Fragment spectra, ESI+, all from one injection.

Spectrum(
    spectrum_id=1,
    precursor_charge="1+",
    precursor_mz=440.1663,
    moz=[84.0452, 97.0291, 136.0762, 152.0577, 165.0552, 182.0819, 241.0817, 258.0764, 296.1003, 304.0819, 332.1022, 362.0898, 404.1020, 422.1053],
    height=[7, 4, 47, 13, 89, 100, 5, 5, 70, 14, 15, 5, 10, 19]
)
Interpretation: C19H26N3O9+; most likely C19H25N3O9 as [M+H]+. No structure assigned. Retention time: 3.7 min.
Annotated peaks: 84.0452 = C4H6NO+; 97.0291 = C5H5O2+; 136.0762 = C8H10NO+; 152.0577 = C7H8N2O2+•; 165.0552 = C9H9O3+; 182.0819 = C9H12NO3+; 258.0764 = C14H12NO4+; 304.0819 = C15H14NO6+; 332.1022 = C16H16N2O6+•; 362.0898 = C17H16NO8+ (C2H10N2O lost)

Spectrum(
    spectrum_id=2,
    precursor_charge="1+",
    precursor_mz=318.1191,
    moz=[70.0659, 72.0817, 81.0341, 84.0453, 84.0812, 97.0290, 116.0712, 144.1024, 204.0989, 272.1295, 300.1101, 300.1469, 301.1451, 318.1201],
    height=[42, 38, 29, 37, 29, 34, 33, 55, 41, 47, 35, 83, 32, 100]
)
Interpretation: Ion formula probably C13H20NO8+. Another ion of the same compound would help confirm this. Retention time: 3.7 min.
Annotated peaks: 70.0659 = C4H8N+; 72.0817 = C4H10N+; 81.0341 = C5H5O+; 84.0453 = C4H6NO+; 84.0812 = C5H10N+; 97.0290 = C5H5O2+; 116.0712 = C5H10NO2+; 144.1024 = C7H14NO2+; 300.1101 = C13H18NO7+ (H2O lost); 318.1201 = precursor

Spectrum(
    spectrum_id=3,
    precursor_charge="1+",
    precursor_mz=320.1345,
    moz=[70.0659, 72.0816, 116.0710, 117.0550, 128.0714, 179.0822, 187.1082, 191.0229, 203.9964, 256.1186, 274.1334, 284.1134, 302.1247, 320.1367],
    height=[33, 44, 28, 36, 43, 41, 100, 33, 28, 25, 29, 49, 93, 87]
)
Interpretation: Ion formula probably C13H22NO8+. This scan alone may not settle the call. Retention time: 3.7 min.
Annotated peaks: 70.0659 = C4H8N+; 72.0816 = C4H10N+; 116.0710 = C5H10NO2+; 117.0550 = C5H9O3+; 128.0714 = C6H10NO2+; 256.1186 = C12H18NO5+ (CH2O2 + H2O lost); 284.1134 = C13H18NO6+ (2 H2O lost); 302.1247 = C13H20NO7+ (H2O lost); 320.1367 = precursor

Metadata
Source given for the study: cereal vinegar sediment (food)
Instrument: Q Exactive HF-X
Preparation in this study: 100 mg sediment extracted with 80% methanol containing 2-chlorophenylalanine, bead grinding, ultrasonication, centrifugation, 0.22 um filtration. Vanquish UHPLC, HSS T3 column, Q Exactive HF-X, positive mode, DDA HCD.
Method: positive mode, HSS T3, Q Exactive HF-X
Extract: 80% methanol
Material: cereal vinegar sediment
Data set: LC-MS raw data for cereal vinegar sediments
